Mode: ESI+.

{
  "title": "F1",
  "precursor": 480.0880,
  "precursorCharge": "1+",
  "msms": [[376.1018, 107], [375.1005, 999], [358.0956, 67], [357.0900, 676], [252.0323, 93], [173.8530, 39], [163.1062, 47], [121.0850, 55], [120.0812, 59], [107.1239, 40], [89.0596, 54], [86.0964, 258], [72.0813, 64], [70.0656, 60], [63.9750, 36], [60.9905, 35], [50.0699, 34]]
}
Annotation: Fragments with one fitting formula: 120.0812 C8H10N+, 89.0596 C4H9O2+, 86.0964 C5H12N+, 72.0813 C4H10N+, 70.0656 C4H8N+. Possible markers: 86.0964 (leucine or isoleucine immonium). No confident formula. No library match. Retention time: 3.2 min.

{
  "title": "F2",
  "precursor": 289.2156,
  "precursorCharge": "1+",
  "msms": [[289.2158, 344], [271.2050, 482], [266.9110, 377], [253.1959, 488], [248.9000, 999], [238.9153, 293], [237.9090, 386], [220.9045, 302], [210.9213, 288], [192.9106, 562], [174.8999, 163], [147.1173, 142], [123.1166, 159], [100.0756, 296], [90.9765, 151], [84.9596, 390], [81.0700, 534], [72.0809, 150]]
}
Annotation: Tentative composition C19H29O2+. Much of the strong signal is not assigned to this ion. Retention time: 3.4 min.

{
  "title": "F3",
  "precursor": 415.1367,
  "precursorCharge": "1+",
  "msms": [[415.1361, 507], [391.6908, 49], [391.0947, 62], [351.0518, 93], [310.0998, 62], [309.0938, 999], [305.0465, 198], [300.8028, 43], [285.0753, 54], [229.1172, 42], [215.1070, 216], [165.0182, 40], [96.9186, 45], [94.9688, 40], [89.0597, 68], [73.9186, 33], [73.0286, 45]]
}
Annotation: Tentative composition C20H24NaO8+. Confidence 0.78. Retention time: 3.6 min.
Peak assignments: 415.1361 precursor; 309.0938 C13H18NaO7+ loss of C7H6O; 285.0753 C16H13O5+ loss of C4H11NaO3; 215.1070 C14H15O2+; 165.0182 C8H5O4+; 89.0597 C4H9O2+; 73.0286 C3H5O2+

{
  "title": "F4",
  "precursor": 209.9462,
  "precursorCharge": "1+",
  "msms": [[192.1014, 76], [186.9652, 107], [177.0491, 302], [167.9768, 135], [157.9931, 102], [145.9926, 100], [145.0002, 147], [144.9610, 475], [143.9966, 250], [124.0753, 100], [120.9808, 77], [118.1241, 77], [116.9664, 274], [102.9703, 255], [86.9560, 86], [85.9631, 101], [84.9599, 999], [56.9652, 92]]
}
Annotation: Reads as inorganic or metal-containing ion. Confidence 0.80. Retention time: 3.6 min.

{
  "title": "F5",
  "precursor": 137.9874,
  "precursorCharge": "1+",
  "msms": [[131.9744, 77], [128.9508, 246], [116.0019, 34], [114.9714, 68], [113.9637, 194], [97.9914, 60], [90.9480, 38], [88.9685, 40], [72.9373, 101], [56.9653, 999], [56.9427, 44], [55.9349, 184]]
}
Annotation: Reads as inorganic or metal-containing ion. Confidence 0.80. Retention time: 3.6 min.

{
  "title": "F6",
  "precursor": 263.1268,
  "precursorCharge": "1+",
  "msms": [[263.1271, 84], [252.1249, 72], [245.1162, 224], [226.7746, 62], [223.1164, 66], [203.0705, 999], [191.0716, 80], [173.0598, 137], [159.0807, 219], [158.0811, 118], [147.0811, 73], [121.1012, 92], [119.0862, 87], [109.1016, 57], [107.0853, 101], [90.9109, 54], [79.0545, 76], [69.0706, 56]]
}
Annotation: Tentative composition C15H19O4+. Confidence 0.88. Retention time: 3.7 min.
Peak assignments: 263.1271 precursor; 203.0705 C12H11O3+ loss of C3H8O; 173.0598 C11H9O2+ loss of C4H10O2; 159.0807 C11H11O+ loss of C4H8O3; 147.0811 C10H11O+ loss of C5H8O3; 121.1012 C9H13+ loss of C6H6O4; 119.0862 C9H11+ loss of C6H8O4; 109.1016 C8H13+ loss of C7H6O4; 107.0853 C8H11+ loss of C7H8O4; 79.0545 C6H7+ loss of C9H12O4; 69.0706 C5H9+ loss of C10H10O4

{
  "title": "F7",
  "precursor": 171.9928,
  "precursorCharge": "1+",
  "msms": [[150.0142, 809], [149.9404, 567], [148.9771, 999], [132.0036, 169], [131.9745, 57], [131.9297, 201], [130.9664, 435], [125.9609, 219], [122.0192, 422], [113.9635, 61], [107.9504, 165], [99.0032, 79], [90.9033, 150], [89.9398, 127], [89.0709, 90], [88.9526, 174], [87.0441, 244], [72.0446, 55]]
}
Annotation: Reads as inorganic or metal-containing ion. Confidence 0.80. Retention time: 3.7 min.

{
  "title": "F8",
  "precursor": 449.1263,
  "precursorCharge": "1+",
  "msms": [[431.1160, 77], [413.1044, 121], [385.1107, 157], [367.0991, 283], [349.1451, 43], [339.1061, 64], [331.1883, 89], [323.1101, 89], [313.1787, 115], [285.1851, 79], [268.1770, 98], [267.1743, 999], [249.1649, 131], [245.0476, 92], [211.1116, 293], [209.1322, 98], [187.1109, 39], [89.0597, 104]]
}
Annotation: Losses from the precursor: 2 H2O to 413.1044, CH2O2 + H2O to 385.1107. Fragments with one fitting formula: 89.0597 C4H9O2+. Formula candidates: C22H25O8S+, score 0.40. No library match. Retention time: 3.8 min.

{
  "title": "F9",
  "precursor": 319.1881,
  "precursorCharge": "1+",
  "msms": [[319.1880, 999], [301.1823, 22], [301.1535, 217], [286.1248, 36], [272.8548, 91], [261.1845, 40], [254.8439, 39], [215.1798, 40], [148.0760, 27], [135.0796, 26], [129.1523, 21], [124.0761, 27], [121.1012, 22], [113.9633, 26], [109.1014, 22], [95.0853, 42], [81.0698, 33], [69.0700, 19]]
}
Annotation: Tentative composition C17H28NaO4+. This ion alone may not settle the call. Retention time: 4.1 min.

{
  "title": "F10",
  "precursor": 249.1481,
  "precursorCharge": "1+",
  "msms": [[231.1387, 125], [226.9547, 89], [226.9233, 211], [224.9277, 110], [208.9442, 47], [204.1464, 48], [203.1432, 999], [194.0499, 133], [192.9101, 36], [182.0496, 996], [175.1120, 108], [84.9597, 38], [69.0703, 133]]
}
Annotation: Ion formula C15H21O3+; adduct and structure open. This ion alone may not settle the call. Much of the strong signal is not assigned to this ion. Retention time: 4.2 min.

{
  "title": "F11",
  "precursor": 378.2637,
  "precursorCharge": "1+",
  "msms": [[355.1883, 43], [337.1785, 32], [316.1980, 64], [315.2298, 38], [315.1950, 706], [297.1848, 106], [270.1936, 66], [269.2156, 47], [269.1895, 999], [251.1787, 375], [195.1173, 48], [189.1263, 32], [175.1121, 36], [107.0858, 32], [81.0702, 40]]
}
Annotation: Ion C22H36NO4+, likely [M+NH4]+ of C22H32O4; structure open. Confidence 0.85. Retention time: 4.6 min.
Peak assignments: 315.1950 C20H27O3+ loss of C2H9NO; 297.1848 C20H25O2+ loss of C2H11NO2; 269.1895 C19H25O+ loss of C3H11NO3; 251.1787 C19H23+ loss of C3H13NO4; 195.1173 C15H15+ loss of C7H21NO4

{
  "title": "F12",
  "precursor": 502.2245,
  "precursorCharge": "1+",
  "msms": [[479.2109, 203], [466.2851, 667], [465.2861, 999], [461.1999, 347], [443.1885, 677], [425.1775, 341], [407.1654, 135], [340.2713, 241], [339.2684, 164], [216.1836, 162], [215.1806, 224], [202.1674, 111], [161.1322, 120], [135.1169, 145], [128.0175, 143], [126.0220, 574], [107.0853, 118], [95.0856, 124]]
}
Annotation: Fragments with one fitting formula: 161.1322 C12H17+, 135.1169 C10H15+, 107.0853 C8H11+, 95.0856 C7H11+. No confident formula. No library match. Retention time: 4.7 min.

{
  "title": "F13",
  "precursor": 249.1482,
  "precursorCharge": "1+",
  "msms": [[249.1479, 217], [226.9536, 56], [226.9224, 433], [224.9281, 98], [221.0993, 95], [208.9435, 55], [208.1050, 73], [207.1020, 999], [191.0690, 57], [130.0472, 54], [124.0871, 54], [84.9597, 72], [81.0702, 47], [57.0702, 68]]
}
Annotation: Tentative composition C15H21O3+. Confidence 0.80. Retention time: 5.1 min.
Candidates for C15H20O3 [M+H]+, with the chance of each: 5-methoxy-2,2-dimethyl-7-propan-2-yloxychromene, COc1cc(OC(C)C)cc2c1C=CC(C)(C)O2: 0.05; 6-methoxy-2,2-dimethyl-7-propan-2-yloxychromene, COc1cc2c(cc1OC(C)C)OC(C)(C)C=C2: 0.05; 7-methoxy-2,2-dimethyl-6-propan-2-yloxychromene, COc1cc2c(cc1OC(C)C)C=CC(C)(C)O2: 0.03; other: 0.87
Peak assignments: 249.1479 precursor; 207.1020 C12H15O3+ loss of C3H6; 81.0702 C6H9+ loss of C9H12O3; 57.0702 C4H9+ loss of C11H12O3

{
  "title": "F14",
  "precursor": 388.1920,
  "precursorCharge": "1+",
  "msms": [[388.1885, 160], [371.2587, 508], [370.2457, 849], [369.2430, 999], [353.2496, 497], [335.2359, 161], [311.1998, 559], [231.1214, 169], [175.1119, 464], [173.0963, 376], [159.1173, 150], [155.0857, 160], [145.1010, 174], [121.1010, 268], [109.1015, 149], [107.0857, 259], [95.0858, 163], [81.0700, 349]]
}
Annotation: Ion formula C20H31NNaO3S+; adduct and structure open. This ion alone may not settle the call. Retention time: 5.1 min.

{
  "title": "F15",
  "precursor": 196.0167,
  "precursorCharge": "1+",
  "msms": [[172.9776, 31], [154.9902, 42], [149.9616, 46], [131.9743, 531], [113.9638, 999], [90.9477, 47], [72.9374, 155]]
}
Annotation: Reads as inorganic or metal-containing ion. Confidence 0.80. Retention time: 5.1 min.

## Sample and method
Species: Mus musculus
MS platform: Q Exactive
Study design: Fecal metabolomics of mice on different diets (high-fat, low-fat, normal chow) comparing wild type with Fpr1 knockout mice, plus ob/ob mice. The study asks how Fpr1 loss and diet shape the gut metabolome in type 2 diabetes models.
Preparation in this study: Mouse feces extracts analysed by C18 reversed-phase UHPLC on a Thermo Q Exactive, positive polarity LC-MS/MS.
Genotype: wild type
Material: feces
Medium: high-fat diet
Project: SEED - Fpr1
Keywords: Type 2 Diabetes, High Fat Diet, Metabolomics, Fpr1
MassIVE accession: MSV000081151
